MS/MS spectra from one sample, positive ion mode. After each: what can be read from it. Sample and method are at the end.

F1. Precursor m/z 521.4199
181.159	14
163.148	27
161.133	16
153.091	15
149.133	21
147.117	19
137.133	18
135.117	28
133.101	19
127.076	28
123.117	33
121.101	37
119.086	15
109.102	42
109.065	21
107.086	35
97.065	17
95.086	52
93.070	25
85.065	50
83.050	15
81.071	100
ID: Peaks explained: 95.086 C7H11+, 85.065 C5H9O+, 81.071 C6H9+. Likely formula C32H56O5 ([M+H]+, ion C32H57O5+). Retention time: 12.2 min.

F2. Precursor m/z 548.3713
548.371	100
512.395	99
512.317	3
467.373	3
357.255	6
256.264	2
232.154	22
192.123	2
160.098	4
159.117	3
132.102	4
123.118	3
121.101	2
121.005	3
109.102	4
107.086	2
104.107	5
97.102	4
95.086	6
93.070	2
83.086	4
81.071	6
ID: Precursor loses HCl to 512.395. Small ions: 104.107 C5H14NO+. Retention time: 12.2 min.

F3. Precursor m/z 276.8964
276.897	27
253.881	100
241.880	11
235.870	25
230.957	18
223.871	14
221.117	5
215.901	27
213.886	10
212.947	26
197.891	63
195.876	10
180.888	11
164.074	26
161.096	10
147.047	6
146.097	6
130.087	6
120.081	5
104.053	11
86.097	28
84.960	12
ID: Likely inorganic or metal-containing ion. Retention time: 13.3 min.

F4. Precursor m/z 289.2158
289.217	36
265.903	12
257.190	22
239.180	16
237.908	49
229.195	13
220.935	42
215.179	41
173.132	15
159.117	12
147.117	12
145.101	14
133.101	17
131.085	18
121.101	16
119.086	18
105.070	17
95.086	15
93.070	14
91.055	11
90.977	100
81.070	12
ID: Precursor loses CH4O to 257.190, C2H4O2 to 229.195. Peaks explained: 257.190 C18H25O+, 215.179 C16H23+, 133.101 C10H13+, 131.085 C10H11+, 119.086 C9H11+, 105.070 C8H9+. The ion is C19H29O2+. Retention time: 13.5 min.

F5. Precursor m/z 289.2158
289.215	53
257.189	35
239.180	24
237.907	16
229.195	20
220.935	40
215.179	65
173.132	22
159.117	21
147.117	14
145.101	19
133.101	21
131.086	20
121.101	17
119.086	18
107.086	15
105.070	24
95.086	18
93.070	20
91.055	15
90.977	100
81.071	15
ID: Precursor loses CH4O to 257.189, C2H4O2 to 229.195. Main product ions: 257.189 C18H25O+, 215.179 C16H23+. The ion is C19H29O2+. Retention time: 14.1 min.

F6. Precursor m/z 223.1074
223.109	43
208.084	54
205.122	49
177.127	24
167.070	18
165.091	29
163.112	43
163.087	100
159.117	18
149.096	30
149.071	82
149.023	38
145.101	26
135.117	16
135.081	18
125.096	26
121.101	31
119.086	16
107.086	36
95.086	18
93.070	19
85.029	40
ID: Precursor loses C2H4O2 to 163.087. Fragment formulas: 163.087 C9H11N2O+, 149.071 C8H9N2O+, 149.023 C8H5O3+, 85.029 C4H5O2+. Likely formula C11H14N2O3 ([M+H]+, ion C11H15N2O3+). Retention time: 14.3 min.

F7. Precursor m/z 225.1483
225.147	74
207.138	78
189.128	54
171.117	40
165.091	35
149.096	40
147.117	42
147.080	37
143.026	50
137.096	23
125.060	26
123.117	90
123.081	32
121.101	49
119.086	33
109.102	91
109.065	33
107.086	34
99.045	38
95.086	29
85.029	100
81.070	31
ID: Precursor loses H2O to 207.138, 2 H2O to 189.128, 3 H2O to 171.117. Small ions: 149.096 C10H13O+, 147.117 C11H15+, 123.117 C9H15+, 121.101 C9H13+, 109.102 C8H13+. Retention time: 14.7 min.

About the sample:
Study organism: Lingulodinium
Instrument: Q Exactive
Setting: coastal pier, red tide bloom
Material: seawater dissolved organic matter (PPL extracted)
Method: positive mode
Project: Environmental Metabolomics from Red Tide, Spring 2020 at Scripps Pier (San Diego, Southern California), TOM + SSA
